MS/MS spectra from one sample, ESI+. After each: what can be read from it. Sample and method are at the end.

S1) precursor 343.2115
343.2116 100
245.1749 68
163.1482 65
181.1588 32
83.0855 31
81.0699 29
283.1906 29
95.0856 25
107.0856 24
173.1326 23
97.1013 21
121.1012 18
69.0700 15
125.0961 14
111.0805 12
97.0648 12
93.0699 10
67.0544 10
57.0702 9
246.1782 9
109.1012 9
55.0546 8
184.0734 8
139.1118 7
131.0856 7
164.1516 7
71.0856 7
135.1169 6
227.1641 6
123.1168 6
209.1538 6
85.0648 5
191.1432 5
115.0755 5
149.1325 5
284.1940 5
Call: Ion formula probably C18H31O6+. Eluted at 6.5 min.
Possible structures for C18H30O6 [M+H]+ (probability): 14% bis(oxiran-2-ylmethyl) dodecanedioate, O=C(CCCCCCCCCCC(=O)OCC1CO1)OCC1CO1; 86% something else
Peak assignments: m/z 343.2116 C18H31O6+ (precursor); m/z 283.1906 C16H27O4+ (loss of C2H4O2); m/z 245.1749 C13H25O4+ (loss of C5H6O2); m/z 227.1641 C13H23O3+; m/z 209.1538 C13H21O2+; m/z 191.1432 C13H19O+; m/z 184.0734 C9H12O4+•; m/z 181.1588 C12H21O+; m/z 173.1326 C13H17+; m/z 163.1482 C12H19+; m/z 149.1325 C11H17+; m/z 139.1118 C9H15O+; m/z 135.1169 C10H15+; m/z 131.0856 C10H11+; m/z 125.0961 C8H13O+; m/z 123.1168 C9H15+; m/z 121.1012 C9H13+; m/z 115.0755 C6H11O2+; m/z 111.0805 C7H11O+; m/z 109.1012 C8H13+; m/z 107.0856 C8H11+; m/z 97.1013 C7H13+; m/z 97.0648 C6H9O+; m/z 95.0856 C7H11+; m/z 93.0699 C7H9+; m/z 85.0648 C5H9O+; m/z 83.0855 C6H11+; m/z 81.0699 C6H9+; m/z 71.0856 C5H11+; m/z 69.0700 C5H9+; m/z 67.0544 C5H7+; m/z 57.0702 C4H9+; m/z 55.0546 C4H7+

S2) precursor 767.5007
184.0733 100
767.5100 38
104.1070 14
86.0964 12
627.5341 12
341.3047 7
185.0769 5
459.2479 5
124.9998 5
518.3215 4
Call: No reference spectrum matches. No formula scored well. Fragments with one fitting formula: 104.1070 C5H14NO+, 86.0964 C5H12N+. Eluted at 6.6 min.

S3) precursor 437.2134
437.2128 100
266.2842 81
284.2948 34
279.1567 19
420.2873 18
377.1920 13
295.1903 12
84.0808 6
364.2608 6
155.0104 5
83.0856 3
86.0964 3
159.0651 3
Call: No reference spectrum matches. No formula scored well. Neutral losses: C2H4O2 to 377.1920. Fragments with one fitting formula: 84.0808 C5H10N+. Eluted at 6.7 min.

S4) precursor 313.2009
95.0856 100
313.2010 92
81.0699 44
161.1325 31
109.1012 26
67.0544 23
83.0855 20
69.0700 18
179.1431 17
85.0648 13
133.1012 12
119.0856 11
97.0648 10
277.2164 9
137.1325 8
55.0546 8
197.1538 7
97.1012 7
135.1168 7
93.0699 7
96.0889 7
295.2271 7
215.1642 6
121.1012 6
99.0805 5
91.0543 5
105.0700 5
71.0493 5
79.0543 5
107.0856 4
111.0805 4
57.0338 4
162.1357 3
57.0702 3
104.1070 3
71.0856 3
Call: Ion formula probably C17H29O5+. Eluted at 6.7 min.
Peak assignments: m/z 313.2010 C17H29O5+ (precursor); m/z 215.1642 C12H23O3+ (loss of C5H6O2); m/z 197.1538 C12H21O2+; m/z 179.1431 C12H19O+; m/z 161.1325 C12H17+; m/z 137.1325 C10H17+; m/z 135.1168 C10H15+; m/z 133.1012 C10H13+; m/z 121.1012 C9H13+; m/z 119.0856 C9H11+; m/z 109.1012 C8H13+; m/z 105.0700 C8H9+; m/z 99.0805 C6H11O+; m/z 97.1012 C7H13+; m/z 97.0648 C6H9O+; m/z 95.0856 C7H11+; m/z 93.0699 C7H9+; m/z 91.0543 C7H7+; m/z 85.0648 C5H9O+; m/z 83.0855 C6H11+; m/z 81.0699 C6H9+; m/z 79.0543 C6H7+; m/z 71.0493 C4H7O+; m/z 69.0700 C5H9+; m/z 67.0544 C5H7+; m/z 55.0546 C4H7+

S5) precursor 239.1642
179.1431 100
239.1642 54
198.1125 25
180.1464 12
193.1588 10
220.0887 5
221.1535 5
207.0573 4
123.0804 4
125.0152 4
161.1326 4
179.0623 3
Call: Tentatively 3,4-Dimethyl-5-pentyl-2-furanpropanoic acid, CCCCCc1oc(CCC(=O)O)c(C)c1C or a related isomer (C14H22O3, [M+H]+). Eluted at 6.7 min.
Possible structures for C14H22O3 [M+H]+ (probability): 41% 3,4-Dimethyl-5-pentyl-2-furanpropanoic acid, CCCCCc1oc(CCC(=O)O)c(C)c1C; 59% something else
Peak assignments: m/z 239.1642 C14H23O3+ (precursor); m/z 221.1535 C14H21O2+ (loss of H2O); m/z 193.1588 C13H21O+ (loss of CH2O2); m/z 179.1431 C12H19O+ (loss of C2H4O2); m/z 161.1326 C12H17+ (loss of C2H6O3); m/z 123.0804 C8H11O+

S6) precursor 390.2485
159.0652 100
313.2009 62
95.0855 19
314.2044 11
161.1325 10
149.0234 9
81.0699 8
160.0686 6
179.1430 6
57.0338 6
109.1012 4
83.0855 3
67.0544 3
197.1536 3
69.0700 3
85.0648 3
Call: Ion formula probably C19H36NO7+. Eluted at 6.8 min.
Peak assignments: m/z 313.2009 C17H29O5+ (loss of C2H7NO2); m/z 179.1430 C12H19O+; m/z 161.1325 C12H17+; m/z 159.0652 C7H11O4+; m/z 149.0234 C8H5O3+; m/z 109.1012 C8H13+; m/z 95.0855 C7H11+; m/z 81.0699 C6H9+; m/z 57.0338 C3H5O+

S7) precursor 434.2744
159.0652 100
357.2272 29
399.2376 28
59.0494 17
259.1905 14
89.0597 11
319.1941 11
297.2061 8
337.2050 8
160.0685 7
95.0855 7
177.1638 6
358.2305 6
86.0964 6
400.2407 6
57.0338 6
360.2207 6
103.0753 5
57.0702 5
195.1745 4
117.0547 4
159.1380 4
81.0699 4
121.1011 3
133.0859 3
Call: Ion formula probably C21H40NO8+. Eluted at 6.8 min.
Peak assignments: m/z 399.2376 C21H35O7+ (loss of H2O + NH3); m/z 357.2272 C19H33O6+ (loss of C2H7NO2); m/z 297.2061 C17H29O4+; m/z 259.1905 C14H27O4+; m/z 195.1745 C13H23O+; m/z 177.1638 C13H21+; m/z 159.0652 C7H11O4+; m/z 117.0547 C5H9O3+; m/z 103.0753 C5H11O2+; m/z 95.0855 C7H11+; m/z 89.0597 C4H9O2+; m/z 59.0494 C3H7O+; m/z 57.0702 C4H9+; m/z 57.0338 C3H5O+

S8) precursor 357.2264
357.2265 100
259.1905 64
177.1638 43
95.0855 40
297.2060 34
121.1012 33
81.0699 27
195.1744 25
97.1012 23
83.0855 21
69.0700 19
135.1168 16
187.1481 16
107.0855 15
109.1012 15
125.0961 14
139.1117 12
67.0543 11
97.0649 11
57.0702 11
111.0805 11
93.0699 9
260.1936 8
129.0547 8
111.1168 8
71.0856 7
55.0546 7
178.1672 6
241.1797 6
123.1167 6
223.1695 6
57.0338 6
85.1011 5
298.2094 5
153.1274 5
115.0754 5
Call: Ion formula probably C19H33O6+. Eluted at 6.8 min.
Peak assignments: m/z 357.2265 C19H33O6+ (precursor); m/z 297.2060 C17H29O4+ (loss of C2H4O2); m/z 259.1905 C14H27O4+ (loss of C5H6O2); m/z 241.1797 C14H25O3+; m/z 223.1695 C14H23O2+; m/z 195.1744 C13H23O+; m/z 187.1481 C14H19+; m/z 177.1638 C13H21+; m/z 153.1274 C10H17O+; m/z 139.1117 C9H15O+; m/z 135.1168 C10H15+; m/z 129.0547 C6H9O3+; m/z 125.0961 C8H13O+; m/z 123.1167 C9H15+; m/z 121.1012 C9H13+; m/z 115.0754 C6H11O2+; m/z 111.1168 C8H15+; m/z 111.0805 C7H11O+; m/z 109.1012 C8H13+; m/z 107.0855 C8H11+; m/z 97.1012 C7H13+; m/z 97.0649 C6H9O+; m/z 95.0855 C7H11+; m/z 93.0699 C7H9+; m/z 85.1011 C6H13+; m/z 83.0855 C6H11+; m/z 81.0699 C6H9+; m/z 71.0856 C5H11+; m/z 69.0700 C5H9+; m/z 67.0543 C5H7+; m/z 57.0702 C4H9+; m/z 57.0338 C3H5O+; m/z 55.0546 C4H7+

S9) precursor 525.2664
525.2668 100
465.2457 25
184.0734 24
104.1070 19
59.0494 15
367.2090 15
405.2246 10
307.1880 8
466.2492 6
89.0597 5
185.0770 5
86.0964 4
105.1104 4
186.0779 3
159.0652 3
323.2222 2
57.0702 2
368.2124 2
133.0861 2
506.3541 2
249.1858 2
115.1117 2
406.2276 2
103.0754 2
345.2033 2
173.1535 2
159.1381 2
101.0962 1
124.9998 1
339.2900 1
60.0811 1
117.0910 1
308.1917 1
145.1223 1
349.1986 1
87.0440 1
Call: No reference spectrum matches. No formula scored well. Neutral losses: C2H4O2 to 465.2457. Fragments with one fitting formula: 173.1535 C10H21O2+, 159.1381 C9H19O2+, 159.0652 C7H11O4+, 133.0861 C6H13O3+, 115.1117 C7H15O+, 104.1070 C5H14NO+, 103.0754 C5H11O2+, 101.0962 C6H13O+, 89.0597 C4H9O2+, 86.0964 C5H12N+, 60.0811 C3H10N+, 59.0494 C3H7O+, 57.0702 C4H9+. Eluted at 6.9 min.

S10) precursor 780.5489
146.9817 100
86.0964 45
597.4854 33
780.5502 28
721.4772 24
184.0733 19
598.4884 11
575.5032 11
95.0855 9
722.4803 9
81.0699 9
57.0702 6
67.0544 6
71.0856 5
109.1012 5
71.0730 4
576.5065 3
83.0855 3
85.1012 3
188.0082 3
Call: C42H80NNaO8P+; most likely C42H80NO8P as [M+Na]+. No structure assigned. Likely class: Glycerophospholipids. Eluted at 6.9 min.
Peak assignments: m/z 780.5502 C42H80NNaO8P+ (precursor); m/z 721.4772 C39H71NaO8P+ (loss of C3H9N); m/z 146.9817 C2H5NaO4P+; m/z 109.1012 C8H13+; m/z 95.0855 C7H11+; m/z 86.0964 C5H12N+; m/z 81.0699 C6H9+; m/z 71.0856 C5H11+; m/z 67.0544 C5H7+; m/z 57.0702 C4H9+

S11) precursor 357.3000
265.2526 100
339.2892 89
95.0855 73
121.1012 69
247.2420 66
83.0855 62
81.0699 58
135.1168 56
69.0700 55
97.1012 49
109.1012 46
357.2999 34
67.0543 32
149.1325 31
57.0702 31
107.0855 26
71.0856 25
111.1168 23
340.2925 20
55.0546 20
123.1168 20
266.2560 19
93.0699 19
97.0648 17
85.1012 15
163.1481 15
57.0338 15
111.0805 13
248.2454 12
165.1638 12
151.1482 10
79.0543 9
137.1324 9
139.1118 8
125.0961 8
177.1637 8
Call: Likely the lipid MG 18:1 (C21H40O4, [M+H]+). Eluted at 6.9 min.
Peak assignments: m/z 357.2999 C21H41O4+ (precursor); m/z 339.2892 C21H39O3+ (loss of H2O); m/z 265.2526 C18H33O+ (loss of C3H8O3); m/z 247.2420 C18H31+; m/z 177.1637 C13H21+; m/z 165.1638 C12H21+; m/z 163.1481 C12H19+; m/z 151.1482 C11H19+; m/z 149.1325 C11H17+; m/z 139.1118 C9H15O+; m/z 137.1324 C10H17+; m/z 135.1168 C10H15+; m/z 125.0961 C8H13O+; m/z 123.1168 C9H15+; m/z 121.1012 C9H13+; m/z 111.1168 C8H15+; m/z 111.0805 C7H11O+; m/z 109.1012 C8H13+; m/z 107.0855 C8H11+; m/z 97.1012 C7H13+; m/z 97.0648 C6H9O+; m/z 95.0855 C7H11+; m/z 93.0699 C7H9+; m/z 85.1012 C6H13+; m/z 83.0855 C6H11+; m/z 81.0699 C6H9+; m/z 79.0543 C6H7+; m/z 71.0856 C5H11+; m/z 69.0700 C5H9+; m/z 67.0543 C5H7+; m/z 57.0702 C4H9+; m/z 57.0338 C3H5O+; m/z 55.0546 C4H7+

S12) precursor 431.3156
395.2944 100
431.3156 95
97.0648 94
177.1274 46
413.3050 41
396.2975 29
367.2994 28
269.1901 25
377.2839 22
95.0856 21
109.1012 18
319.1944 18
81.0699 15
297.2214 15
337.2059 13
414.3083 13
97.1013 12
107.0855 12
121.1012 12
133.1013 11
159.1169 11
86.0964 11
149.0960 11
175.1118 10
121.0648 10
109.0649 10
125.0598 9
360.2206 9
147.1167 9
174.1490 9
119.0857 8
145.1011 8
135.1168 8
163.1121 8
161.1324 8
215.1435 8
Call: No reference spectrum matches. No formula scored well. Neutral losses: H2O to 413.3050, 2 H2O to 395.2944, 3 H2O to 377.2839, CH2O2 + H2O to 367.2994. Fragments with one fitting formula: 174.1490 C9H20NO2+, 163.1121 C11H15O+, 161.1324 C12H17+, 159.1169 C12H15+, 149.0960 C10H13O+, 147.1167 C11H15+, 145.1011 C11H13+, 135.1168 C10H15+, 133.1013 C10H13+, 125.0598 C7H9O2+, 121.1012 C9H13+, 121.0648 C8H9O+, 119.0857 C9H11+, 109.1012 C8H13+, 109.0649 C7H9O+, 107.0855 C8H11+, 97.1013 C7H13+, 97.0648 C6H9O+, 95.0856 C7H11+, 86.0964 C5H12N+, 81.0699 C6H9+. Eluted at 6.9 min.

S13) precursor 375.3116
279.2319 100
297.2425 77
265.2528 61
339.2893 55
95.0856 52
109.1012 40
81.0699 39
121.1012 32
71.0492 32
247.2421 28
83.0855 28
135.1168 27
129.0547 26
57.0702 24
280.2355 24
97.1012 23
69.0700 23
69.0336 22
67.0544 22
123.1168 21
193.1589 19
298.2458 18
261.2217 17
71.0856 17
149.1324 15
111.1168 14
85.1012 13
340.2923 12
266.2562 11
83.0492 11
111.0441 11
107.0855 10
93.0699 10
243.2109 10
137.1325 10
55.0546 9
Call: Likely the lipid MG 18:0;O (C21H42O5, [M+H]+). Eluted at 6.9 min.
Peak assignments: m/z 339.2893 C21H39O3+ (loss of 2 H2O); m/z 297.2425 C18H33O3+ (loss of C3H10O2); m/z 279.2319 C18H31O2+ (loss of C3H12O3); m/z 265.2528 C18H33O+; m/z 261.2217 C18H29O+; m/z 247.2421 C18H31+; m/z 243.2109 C18H27+; m/z 193.1589 C13H21O+; m/z 149.1324 C11H17+; m/z 137.1325 C10H17+; m/z 135.1168 C10H15+; m/z 129.0547 C6H9O3+; m/z 123.1168 C9H15+; m/z 121.1012 C9H13+; m/z 111.1168 C8H15+; m/z 111.0441 C6H7O2+; m/z 109.1012 C8H13+; m/z 107.0855 C8H11+; m/z 97.1012 C7H13+; m/z 95.0856 C7H11+; m/z 93.0699 C7H9+; m/z 85.1012 C6H13+; m/z 83.0855 C6H11+; m/z 83.0492 C5H7O+; m/z 81.0699 C6H9+; m/z 71.0856 C5H11+; m/z 71.0492 C4H7O+; m/z 69.0700 C5H9+; m/z 69.0336 C4H5O+; m/z 67.0544 C5H7+; m/z 57.0702 C4H9+; m/z 55.0546 C4H7+

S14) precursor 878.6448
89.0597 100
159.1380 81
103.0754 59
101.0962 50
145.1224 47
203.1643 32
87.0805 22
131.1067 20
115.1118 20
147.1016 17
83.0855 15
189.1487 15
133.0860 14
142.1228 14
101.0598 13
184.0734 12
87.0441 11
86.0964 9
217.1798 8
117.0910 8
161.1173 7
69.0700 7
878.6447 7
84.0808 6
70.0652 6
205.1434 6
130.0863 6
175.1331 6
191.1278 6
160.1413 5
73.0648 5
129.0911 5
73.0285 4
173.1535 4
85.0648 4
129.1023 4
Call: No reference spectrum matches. No formula scored well. Fragments with one fitting formula: 161.1173 C8H17O3+, 159.1380 C9H19O2+, 147.1016 C7H15O3+, 145.1224 C8H17O2+, 142.1228 C8H16NO+, 133.0860 C6H13O3+, 131.1067 C7H15O2+, 130.0863 C6H12NO2+, 117.0910 C6H13O2+, 115.1118 C7H15O+, 103.0754 C5H11O2+, 101.0962 C6H13O+, 101.0598 C5H9O2+, 89.0597 C4H9O2+, 87.0805 C5H11O+, 87.0441 C4H7O2+, 86.0964 C5H12N+, 84.0808 C5H10N+, 83.0855 C6H11+, 73.0648 C4H9O+, 70.0652 C4H8N+, 69.0700 C5H9+. Eluted at 7.1 min.

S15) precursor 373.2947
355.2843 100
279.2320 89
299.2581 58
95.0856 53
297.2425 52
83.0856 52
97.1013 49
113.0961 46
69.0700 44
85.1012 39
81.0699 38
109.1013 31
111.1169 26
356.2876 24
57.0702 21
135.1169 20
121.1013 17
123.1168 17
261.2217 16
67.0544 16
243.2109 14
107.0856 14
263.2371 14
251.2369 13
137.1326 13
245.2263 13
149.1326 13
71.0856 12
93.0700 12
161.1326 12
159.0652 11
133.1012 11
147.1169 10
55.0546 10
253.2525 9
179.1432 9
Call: Tentatively the lipid MG 18:1;O (C21H40O5, [M+H]+). Eluted at 7.1 min.
Peak assignments: m/z 355.2843 C21H39O4+ (loss of H2O); m/z 299.2581 C18H35O3+ (loss of C3H6O2); m/z 297.2425 C18H33O3+ (loss of C3H8O2); m/z 279.2320 C18H31O2+ (loss of C3H10O3); m/z 263.2371 C18H31O+; m/z 261.2217 C18H29O+; m/z 253.2525 C17H33O+; m/z 251.2369 C17H31O+; m/z 245.2263 C18H29+; m/z 243.2109 C18H27+; m/z 179.1432 C12H19O+; m/z 161.1326 C12H17+; m/z 159.0652 C7H11O4+; m/z 149.1326 C11H17+; m/z 147.1169 C11H15+; m/z 137.1326 C10H17+; m/z 135.1169 C10H15+; m/z 133.1012 C10H13+; m/z 123.1168 C9H15+; m/z 121.1013 C9H13+; m/z 113.0961 C7H13O+; m/z 111.1169 C8H15+; m/z 109.1013 C8H13+; m/z 107.0856 C8H11+; m/z 97.1013 C7H13+; m/z 95.0856 C7H11+; m/z 93.0700 C7H9+; m/z 85.1012 C6H13+; m/z 83.0856 C6H11+; m/z 81.0699 C6H9+; m/z 71.0856 C5H11+; m/z 69.0700 C5H9+; m/z 67.0544 C5H7+; m/z 57.0702 C4H9+; m/z 55.0546 C4H7+

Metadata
Species: Baboon
Acquired on: Q Exactive
Preparation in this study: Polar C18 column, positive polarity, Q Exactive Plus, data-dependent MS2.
Study design: Untargeted LC-MS/MS profiling of baboon blood samples run in positive mode with a pooled QC.
Sample: material: blood; method: Polar C18, positive polarity, Q Exactive Plus, ddMS2
Title: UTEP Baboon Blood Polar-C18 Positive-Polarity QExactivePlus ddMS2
